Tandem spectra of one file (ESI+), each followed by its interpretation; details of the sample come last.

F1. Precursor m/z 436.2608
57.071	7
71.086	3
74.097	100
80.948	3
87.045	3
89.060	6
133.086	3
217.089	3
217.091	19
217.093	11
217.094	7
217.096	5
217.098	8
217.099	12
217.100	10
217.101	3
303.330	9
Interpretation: Fragments with one fitting formula: 89.060 C4H9O2+, 74.097 C4H12N+, 57.071 C4H9+. RT = 34.9 min

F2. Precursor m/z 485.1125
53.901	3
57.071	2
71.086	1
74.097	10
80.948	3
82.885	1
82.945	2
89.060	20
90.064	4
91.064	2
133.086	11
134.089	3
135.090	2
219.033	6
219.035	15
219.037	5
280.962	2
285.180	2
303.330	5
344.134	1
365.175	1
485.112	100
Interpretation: Fragments with one fitting formula: 89.060 C4H9O2+, 74.097 C4H12N+, 71.086 C5H11+, 57.071 C4H9+. Often a marker: 89.060 (polyethylene glycol unit); isomers are possible. RT = 35.0 min

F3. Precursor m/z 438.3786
57.071	2
74.097	6
89.060	100
107.071	2
133.086	65
134.089	3
151.097	6	C6H15O4+
177.112	10
195.123	4	C8H19O5+
219.033	3
219.034	7
239.149	27	C10H23O6+ loss of C13H29N
Interpretation: C23H52NO6+; most likely C23H48O6 as [M+NH4]+. No structure assigned. Likely class: Organooxygen compounds. RT = 35.2 min.
Ranked candidates for C23H48O6 [M+NH4]+: 2-[2-[2-[2-(2-tridecoxyethoxy)ethoxy]ethoxy]ethoxy]ethanol, CCCCCCCCCCCCCOCCOCCOCCOCCOCCO 0.20; CCCCCCCCCCCC(C)OCCOCCOCCOCCOCCO (in silico) 0.11; other 0.69

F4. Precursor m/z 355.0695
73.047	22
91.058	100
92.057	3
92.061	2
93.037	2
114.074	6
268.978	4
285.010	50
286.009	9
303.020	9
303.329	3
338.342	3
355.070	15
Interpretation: Reads as siloxane background ion. RT = 34.6 min

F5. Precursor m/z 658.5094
87.045	6	C4H7O2+
89.060	100	C4H9O2+
90.064	2
107.071	4
130.086	2
133.086	62	C6H13O3+
134.089	2
177.112	13	C8H17O4+
219.029	7
303.329	2
Interpretation: C33H72NO11+; most likely C33H68O11 as [M+NH4]+. No structure assigned. Likely class: Organooxygen compounds. RT = 34.6 min.
Ranked candidates for C33H68O11 [M+NH4]+: C13-Alcohol-10-ethoxylate, CCCCCCCCCCCCCOCCOCCOCCOCCOCCOCCOCCOCCOCCOCCO 0.23; CCCCCCCCCCCC(C)OCCOCCOCCOCCOCCOCCOCCOCCOCCOCCO 0.20; CC(C)CCCCCCCCCCOCCOCCOCCOCCOCCOCCOCCOCCOCCOCCO 0.05; other 0.52

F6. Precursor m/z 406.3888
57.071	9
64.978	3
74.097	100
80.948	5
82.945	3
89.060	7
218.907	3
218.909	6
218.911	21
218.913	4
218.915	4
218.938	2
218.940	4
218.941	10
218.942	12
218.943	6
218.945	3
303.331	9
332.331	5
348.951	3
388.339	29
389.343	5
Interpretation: Fragments with one fitting formula: 89.060 C4H9O2+, 74.097 C4H12N+, 57.071 C4H9+. RT = 35.4 min

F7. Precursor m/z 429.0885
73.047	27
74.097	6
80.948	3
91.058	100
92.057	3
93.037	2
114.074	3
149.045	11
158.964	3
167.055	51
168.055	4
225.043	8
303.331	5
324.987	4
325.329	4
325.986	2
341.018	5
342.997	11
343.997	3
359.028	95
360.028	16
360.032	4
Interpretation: Reads as siloxane background ion. RT = 35.2 min

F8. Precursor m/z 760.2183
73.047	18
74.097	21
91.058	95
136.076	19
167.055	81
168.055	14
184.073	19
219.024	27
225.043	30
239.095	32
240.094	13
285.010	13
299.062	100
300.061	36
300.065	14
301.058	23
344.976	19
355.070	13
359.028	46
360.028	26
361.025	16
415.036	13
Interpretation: Reads as siloxane background ion. RT = 34.6 min

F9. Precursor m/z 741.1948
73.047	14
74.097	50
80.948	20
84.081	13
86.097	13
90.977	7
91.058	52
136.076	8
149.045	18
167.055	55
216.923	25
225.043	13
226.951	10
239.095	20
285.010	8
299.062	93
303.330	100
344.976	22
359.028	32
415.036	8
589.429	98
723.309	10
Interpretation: Reads as siloxane background ion. RT = 34.7 min

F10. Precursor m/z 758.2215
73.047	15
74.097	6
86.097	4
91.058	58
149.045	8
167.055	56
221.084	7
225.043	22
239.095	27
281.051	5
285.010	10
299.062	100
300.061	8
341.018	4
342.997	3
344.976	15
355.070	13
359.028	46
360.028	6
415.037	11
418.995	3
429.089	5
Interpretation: Reads as siloxane background ion. RT = 35.4 min

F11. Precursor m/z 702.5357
73.065	2
74.097	2
80.948	2
87.045	7	C4H7O2+
89.060	100	C4H9O2+
107.071	2
131.070	2
133.086	63	C6H13O3+
177.112	12	C8H17O4+
184.073	2
219.027	10
226.951	4
Interpretation: Ion formula probably C35H76NO12+. RT = 34.5 min.
Ranked candidates for C35H72O12 [M+NH4]+: CCCCCCCCCCCCCOCCOCCOCCOCCOCCOCCOCCOCCOCCOCCOCCO 0.41; other 0.59

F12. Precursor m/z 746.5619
70.066	6
72.081	5
74.097	8
84.081	4
85.102	2
86.097	8
87.045	9	C4H7O2+
89.060	100	C4H9O2+
107.071	3
120.081	2
129.102	5
133.086	59	C6H13O3+
136.076	4
159.092	2
177.112	11	C8H17O4+
184.073	6
303.329	17
303.332	10
723.676	3
723.687	3
723.698	2
723.765	3
Interpretation: C37H80NO13+; most likely C37H76O13 as [M+NH4]+. No structure assigned. Likely class: Organooxygen compounds. RT = 35.0 min.
Ranked candidates for C37H76O13 [M+NH4]+: CCCCCCCCCCCCCOCCOCCOCCOCCOCCOCCOCCOCCOCCOCCOCCOCCO 0.46; CC(C)CCCCCCCCCCOCCOCCOCCOCCOCCOCCOCCOCCOCCOCCOCCOCCO 0.04; other 0.50

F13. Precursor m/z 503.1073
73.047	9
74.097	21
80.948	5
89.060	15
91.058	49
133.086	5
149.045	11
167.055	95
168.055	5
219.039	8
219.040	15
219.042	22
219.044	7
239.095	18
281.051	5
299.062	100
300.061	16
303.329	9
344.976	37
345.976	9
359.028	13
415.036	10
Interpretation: Reads as siloxane background ion. RT = 34.9 min

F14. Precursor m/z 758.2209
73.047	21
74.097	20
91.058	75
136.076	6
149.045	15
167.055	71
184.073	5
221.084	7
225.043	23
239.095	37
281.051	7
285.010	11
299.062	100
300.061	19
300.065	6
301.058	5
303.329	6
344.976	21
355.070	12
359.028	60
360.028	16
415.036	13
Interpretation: Reads as siloxane background ion. RT = 34.5 min

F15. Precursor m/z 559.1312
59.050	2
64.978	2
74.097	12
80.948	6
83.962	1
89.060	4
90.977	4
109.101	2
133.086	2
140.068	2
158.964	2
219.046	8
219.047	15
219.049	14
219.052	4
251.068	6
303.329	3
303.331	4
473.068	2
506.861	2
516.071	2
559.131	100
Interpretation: Fragments with one fitting formula: 109.101 C8H13+, 89.060 C4H9O2+, 74.097 C4H12N+, 59.050 C3H7O+. Often a marker: 89.060 (polyethylene glycol unit); isomers are possible. RT = 35.3 min

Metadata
Source: Vipera
Acquired on: Q Exactive HF
Study design: Top-down proteomics of venoms from twelve Turkish viper species. Each venom was analysed native and after reduction with TCEP to characterise venom proteoforms including disulfide-bonded ones.
Preparation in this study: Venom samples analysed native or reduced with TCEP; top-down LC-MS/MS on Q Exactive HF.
Treatment: reduced with TCEP
Material: venom
Project: Top-down venomics of 12 turkish viper species
Keywords: Venom, Top-down proteomics, Top-down venomics
